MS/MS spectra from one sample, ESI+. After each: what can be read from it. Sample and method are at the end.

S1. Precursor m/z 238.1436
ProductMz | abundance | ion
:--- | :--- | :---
179.1266 | 17 | 
178.1212 | 100 | C11H16NO+ (loss of C2H4O2)
150.1262 | 4 | 
148.0736 | 13 | 
137.0969 | 6 | 
136.1104 | 16 | 
121.0871 | 12 | C8H11N+•
119.0865 | 6 | 
109.0617 | 8 | 
94.0643 | 7 | C6H8N+
91.0527 | 6 | 
ID: C13H20NO3+; most likely C13H19NO3 as [M+H]+. No structure assigned. This scan alone may not settle the call. RT = 5.0 min

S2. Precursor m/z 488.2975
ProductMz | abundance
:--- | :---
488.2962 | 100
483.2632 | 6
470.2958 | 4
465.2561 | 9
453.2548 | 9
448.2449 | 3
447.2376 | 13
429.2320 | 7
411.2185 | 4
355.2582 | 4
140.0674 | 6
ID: Ion formula C26H43NNaO6+; adduct and structure open. This scan alone may not settle the call. RT = 4.8 min

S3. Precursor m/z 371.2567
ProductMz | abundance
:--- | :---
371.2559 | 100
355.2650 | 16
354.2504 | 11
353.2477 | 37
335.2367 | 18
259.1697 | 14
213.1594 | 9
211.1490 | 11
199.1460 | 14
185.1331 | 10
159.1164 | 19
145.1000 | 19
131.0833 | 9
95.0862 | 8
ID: Ion formula C24H35O3+; adduct and structure open. This scan alone may not settle the call. RT = 5.1 min

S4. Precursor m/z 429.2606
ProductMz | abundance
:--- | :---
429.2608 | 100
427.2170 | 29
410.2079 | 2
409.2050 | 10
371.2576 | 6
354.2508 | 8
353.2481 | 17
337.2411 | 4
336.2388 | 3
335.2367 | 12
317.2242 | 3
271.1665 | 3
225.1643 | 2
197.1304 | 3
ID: Ion formula C24H38NaO5+; adduct and structure open. RT = 4.9 min

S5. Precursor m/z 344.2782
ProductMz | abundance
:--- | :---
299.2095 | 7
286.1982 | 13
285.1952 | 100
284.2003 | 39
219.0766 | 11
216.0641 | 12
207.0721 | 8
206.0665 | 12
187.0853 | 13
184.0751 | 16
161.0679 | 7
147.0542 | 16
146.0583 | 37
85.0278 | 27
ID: Tentative composition C19H38NO4+. RT = 5.3 min

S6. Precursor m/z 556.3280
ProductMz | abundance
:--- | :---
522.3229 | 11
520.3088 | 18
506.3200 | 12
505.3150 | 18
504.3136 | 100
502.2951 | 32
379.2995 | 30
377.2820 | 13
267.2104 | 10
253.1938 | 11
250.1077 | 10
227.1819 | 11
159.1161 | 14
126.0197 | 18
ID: Ion formula C29H50NO7S+; adduct and structure open. RT = 5.0 min

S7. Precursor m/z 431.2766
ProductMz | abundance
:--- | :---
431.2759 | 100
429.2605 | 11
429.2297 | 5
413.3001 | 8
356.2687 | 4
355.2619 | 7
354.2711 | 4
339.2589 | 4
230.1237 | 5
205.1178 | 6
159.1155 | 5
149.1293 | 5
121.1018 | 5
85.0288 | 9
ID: Tentative composition C24H40NaO5+. This scan alone may not settle the call. RT = 5.3 min

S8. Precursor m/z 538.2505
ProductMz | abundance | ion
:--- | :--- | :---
538.2510 | 100 | C30H34F2N3O4+ precursor
522.2392 | 2 | 
521.2420 | 5 | 
520.2408 | 18 | C30H32F2N3O3+ (loss of H2O)
520.1766 | 1 | 
504.2400 | 1 | 
503.2345 | 4 | 
502.2282 | 12 | C30H30F2N3O2+ (loss of 2 H2O)
133.0993 | 1 | 
ID: Tentative composition C30H34F2N3O4+. This scan alone may not settle the call. RT = 5.0 min.
Structure candidates for C30H33F2N3O4 [M+H]+, most likely first: CC(C)(O)c1ccc(CN2CCC(c3ccc4ncc(C5CCC(=O)NC5=O)cc4c3F)C(C)(O)C2)cc1F (17%) | Cc1cccc(C(F)F)c1Oc1ccc(C(C)(C)O)cc1-c1cn(C)c(=O)c2[nH]c(C(=O)NC(C)(C)C)cc12 (4%) | other (79%)

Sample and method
Organism: Acinonyx jubatus
Acquired on: maXis
Health: healthy
Treatment: pre-transition diet
Material: feces
Project: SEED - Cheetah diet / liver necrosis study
